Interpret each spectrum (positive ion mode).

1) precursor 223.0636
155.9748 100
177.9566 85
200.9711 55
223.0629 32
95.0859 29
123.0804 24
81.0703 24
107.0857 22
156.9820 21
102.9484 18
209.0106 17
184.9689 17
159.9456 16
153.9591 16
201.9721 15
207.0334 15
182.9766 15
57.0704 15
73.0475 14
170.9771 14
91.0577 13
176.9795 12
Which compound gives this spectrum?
Fragments with one fitting formula: 107.0857 C8H11+, 95.0859 C7H11+, 81.0703 C6H9+, 57.0704 C4H9+. Observed at 115 s.

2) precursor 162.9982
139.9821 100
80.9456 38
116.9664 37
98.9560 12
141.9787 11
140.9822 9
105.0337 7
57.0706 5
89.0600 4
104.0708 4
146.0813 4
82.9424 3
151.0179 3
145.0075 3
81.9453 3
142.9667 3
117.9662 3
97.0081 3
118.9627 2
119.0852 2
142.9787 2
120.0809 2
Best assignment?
Reads as inorganic or metal-containing ion. Observed at 112 s.

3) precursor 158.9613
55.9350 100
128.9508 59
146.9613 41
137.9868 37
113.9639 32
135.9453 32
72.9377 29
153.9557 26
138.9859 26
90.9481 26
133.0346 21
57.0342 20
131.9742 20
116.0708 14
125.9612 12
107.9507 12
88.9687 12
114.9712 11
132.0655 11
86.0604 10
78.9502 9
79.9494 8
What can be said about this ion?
Reads as inorganic or metal-containing ion. Observed at 112 s.

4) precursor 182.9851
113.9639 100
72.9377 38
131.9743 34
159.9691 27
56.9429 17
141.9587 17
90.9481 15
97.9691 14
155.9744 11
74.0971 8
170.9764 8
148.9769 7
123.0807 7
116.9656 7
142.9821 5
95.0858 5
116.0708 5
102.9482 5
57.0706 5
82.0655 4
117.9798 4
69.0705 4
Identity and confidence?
Reads as inorganic or metal-containing ion. Observed at 114 s.

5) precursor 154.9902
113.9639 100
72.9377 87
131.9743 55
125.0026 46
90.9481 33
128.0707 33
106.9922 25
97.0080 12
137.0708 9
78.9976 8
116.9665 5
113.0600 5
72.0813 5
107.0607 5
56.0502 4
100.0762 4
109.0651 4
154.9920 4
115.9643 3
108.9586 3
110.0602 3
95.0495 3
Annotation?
Reads as iron adduct ion (FeC4H7N2O+). Observed at 112 s.

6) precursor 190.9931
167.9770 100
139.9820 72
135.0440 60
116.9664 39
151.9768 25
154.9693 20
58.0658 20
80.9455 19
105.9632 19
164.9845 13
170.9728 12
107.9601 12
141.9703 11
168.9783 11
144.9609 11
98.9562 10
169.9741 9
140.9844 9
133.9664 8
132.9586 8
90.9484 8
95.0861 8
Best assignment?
Reads as inorganic or metal-containing ion. Observed at 112 s.

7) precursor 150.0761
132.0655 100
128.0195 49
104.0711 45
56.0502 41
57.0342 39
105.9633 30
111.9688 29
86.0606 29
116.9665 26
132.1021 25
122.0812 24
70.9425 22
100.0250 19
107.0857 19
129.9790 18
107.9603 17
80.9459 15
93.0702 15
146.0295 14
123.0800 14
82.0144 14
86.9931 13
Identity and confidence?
Mass differences fit H2O to 132.0655, CO to 122.0812, CH2O2 to 104.0711, CH2O2 + H2O to 86.0606. Assigned ions: 132.0655 C5H10NO3+, 104.0711 C4H10NO2+, 56.0502 C3H6N+. C5H12NO4+; most likely C5H11NO4 as [M+H]+. No structure assigned. Some main peaks are unassigned, so the spectrum may be mixed. Observed at 116 s.

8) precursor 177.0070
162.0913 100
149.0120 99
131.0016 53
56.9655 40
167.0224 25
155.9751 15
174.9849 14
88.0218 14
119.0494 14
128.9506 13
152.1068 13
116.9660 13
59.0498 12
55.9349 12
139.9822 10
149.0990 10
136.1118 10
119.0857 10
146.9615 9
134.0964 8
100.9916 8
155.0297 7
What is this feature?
Reads as metal adduct ion. Observed at 115 s.

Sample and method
Acquired on: Q Exactive HF
Study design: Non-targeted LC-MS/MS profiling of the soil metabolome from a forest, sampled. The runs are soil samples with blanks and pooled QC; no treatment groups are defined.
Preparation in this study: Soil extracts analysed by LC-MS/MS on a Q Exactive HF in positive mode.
Run type: pooled QC
Study: Tuebingen Forest Soil Meta-Metabolome
Repository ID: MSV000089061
